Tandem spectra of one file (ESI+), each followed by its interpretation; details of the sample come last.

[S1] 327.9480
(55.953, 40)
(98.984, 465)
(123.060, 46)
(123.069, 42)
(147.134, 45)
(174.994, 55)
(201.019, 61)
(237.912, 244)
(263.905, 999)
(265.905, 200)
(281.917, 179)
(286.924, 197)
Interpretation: Reads as inorganic or metal-containing ion. RT = 272 s

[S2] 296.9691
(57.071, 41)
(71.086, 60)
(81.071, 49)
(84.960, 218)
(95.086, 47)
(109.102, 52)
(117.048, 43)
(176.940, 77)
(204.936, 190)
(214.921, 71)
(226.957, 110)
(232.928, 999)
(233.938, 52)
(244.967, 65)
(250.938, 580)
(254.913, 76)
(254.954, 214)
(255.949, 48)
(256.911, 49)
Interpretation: Reads as inorganic or metal-containing ion. RT = 130 s

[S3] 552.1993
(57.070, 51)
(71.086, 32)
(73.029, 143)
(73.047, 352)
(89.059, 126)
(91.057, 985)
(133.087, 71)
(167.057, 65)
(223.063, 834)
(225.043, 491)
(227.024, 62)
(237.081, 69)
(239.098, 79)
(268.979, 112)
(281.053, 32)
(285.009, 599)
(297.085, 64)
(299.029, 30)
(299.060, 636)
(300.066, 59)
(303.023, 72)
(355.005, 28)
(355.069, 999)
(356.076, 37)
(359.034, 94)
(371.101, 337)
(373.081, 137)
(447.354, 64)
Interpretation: Reads as siloxane background ion. RT = 338 s

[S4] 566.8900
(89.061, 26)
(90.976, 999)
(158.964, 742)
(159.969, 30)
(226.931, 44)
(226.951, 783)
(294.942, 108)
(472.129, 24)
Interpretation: Reads as inorganic or metal-containing ion. RT = 356 s

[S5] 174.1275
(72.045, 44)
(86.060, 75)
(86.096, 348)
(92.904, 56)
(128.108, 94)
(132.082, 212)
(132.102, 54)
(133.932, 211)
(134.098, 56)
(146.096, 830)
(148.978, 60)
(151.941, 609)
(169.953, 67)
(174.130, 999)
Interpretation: Mass differences fit C2H4 to 146.096. No confident formula. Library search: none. RT = 313 s

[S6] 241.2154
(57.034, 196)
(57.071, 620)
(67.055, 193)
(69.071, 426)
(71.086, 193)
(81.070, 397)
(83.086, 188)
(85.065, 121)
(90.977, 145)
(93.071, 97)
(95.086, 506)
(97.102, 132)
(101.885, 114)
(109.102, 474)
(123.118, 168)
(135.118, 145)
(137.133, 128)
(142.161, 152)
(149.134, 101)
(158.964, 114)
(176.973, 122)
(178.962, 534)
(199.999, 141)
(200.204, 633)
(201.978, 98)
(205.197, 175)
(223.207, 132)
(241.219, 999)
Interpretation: No confident formula. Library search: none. RT = 312 s

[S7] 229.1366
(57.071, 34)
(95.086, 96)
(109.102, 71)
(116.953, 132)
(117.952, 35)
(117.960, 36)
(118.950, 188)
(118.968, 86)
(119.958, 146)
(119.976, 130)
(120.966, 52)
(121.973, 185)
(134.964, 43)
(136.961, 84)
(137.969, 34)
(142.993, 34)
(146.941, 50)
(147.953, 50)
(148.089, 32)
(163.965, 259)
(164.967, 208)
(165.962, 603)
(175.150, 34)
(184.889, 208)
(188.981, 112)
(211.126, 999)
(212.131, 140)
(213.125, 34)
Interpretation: Mass differences fit H2O to 211.126. No confident formula. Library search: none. RT = 343 s

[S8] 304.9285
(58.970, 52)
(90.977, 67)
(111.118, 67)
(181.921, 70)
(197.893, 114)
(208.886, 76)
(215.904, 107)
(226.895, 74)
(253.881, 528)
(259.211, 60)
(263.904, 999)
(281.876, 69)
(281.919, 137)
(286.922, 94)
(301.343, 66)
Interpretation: Reads as inorganic or metal-containing ion. RT = 147 s

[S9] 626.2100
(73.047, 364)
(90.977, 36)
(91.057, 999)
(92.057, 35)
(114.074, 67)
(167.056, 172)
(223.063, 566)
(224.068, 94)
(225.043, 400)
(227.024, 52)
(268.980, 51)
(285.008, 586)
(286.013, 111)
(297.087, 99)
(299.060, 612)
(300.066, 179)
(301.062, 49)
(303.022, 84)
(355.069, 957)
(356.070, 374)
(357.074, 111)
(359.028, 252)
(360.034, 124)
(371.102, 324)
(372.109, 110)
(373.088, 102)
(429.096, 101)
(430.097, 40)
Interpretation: Reads as siloxane background ion. RT = 357 s

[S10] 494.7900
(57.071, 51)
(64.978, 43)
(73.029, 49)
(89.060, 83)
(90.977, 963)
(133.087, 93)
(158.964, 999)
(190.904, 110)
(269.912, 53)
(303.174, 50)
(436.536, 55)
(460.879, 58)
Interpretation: Reads as inorganic or metal-containing ion. RT = 355 s

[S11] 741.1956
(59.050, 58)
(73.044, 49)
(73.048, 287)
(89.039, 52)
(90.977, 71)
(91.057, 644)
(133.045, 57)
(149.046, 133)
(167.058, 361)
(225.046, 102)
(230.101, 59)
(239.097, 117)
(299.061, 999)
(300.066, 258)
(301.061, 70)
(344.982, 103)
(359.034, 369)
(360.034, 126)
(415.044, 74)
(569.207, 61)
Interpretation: Reads as siloxane background ion. RT = 346 s

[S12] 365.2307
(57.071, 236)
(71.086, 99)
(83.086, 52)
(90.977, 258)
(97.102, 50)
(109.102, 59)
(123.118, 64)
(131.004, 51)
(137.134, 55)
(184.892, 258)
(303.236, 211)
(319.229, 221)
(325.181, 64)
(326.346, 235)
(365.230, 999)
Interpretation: No confident formula. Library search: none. RT = 352 s

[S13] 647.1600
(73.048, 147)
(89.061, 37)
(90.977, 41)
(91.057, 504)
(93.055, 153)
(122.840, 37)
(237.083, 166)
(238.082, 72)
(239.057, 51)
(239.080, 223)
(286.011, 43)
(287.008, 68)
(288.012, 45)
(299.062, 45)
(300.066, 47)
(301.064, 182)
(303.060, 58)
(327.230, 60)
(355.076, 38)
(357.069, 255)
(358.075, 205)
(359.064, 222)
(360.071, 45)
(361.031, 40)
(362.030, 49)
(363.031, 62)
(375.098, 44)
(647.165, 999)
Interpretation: No confident formula. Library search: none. RT = 334 s

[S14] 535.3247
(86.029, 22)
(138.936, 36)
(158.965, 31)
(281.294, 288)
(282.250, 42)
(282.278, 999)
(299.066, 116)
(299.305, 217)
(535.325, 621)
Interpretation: Best ion formula, uncertain: C28H48NaO8+. Another ion of the same compound would help confirm this. Some main peaks are unassigned, so the spectrum may be mixed. RT = 330 s

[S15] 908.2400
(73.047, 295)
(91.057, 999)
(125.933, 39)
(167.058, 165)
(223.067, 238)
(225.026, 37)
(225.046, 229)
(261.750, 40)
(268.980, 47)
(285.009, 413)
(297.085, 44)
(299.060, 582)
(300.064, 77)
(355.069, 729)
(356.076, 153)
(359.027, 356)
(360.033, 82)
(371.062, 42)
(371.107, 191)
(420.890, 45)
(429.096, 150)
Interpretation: Reads as siloxane background ion. RT = 393 s

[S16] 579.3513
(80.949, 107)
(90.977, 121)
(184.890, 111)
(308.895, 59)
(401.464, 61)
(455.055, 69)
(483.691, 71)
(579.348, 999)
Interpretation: Best ion formula, uncertain: C30H52NaO9+. Another ion of the same compound would help confirm this. RT = 329 s

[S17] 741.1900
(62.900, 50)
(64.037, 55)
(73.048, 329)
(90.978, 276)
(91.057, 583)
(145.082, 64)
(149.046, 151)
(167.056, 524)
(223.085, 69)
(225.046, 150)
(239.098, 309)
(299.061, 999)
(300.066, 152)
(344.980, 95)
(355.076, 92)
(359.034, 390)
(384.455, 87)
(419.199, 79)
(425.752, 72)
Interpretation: Reads as siloxane background ion. RT = 385 s

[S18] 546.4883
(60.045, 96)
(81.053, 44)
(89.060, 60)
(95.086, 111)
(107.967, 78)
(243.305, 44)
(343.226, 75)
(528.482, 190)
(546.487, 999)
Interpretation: Best ion formula, uncertain: C35H64NO3+. RT = 337 s.
Annotated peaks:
  60.045: C2H6NO+
  95.086: C7H11+
  528.482: C35H62NO2+
  546.487: C35H64NO3+ precursor

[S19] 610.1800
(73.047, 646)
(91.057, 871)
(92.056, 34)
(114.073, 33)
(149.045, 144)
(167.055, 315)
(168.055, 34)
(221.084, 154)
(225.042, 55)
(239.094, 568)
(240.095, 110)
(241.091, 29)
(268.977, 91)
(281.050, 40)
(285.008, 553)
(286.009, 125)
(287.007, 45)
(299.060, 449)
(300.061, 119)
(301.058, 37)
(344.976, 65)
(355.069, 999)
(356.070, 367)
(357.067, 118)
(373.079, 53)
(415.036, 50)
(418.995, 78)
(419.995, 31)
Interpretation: Reads as siloxane background ion. RT = 405 s

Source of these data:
MS platform: Q Exactive
Study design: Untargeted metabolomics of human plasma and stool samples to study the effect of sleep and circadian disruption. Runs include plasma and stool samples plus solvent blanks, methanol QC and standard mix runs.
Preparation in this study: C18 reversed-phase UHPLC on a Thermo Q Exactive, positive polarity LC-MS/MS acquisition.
Method: C18 RP-UHPLC, positive mode, Q Exactive
Run type: pooled QC
Data set: ONR HumanStudy
Keywords: Sleep
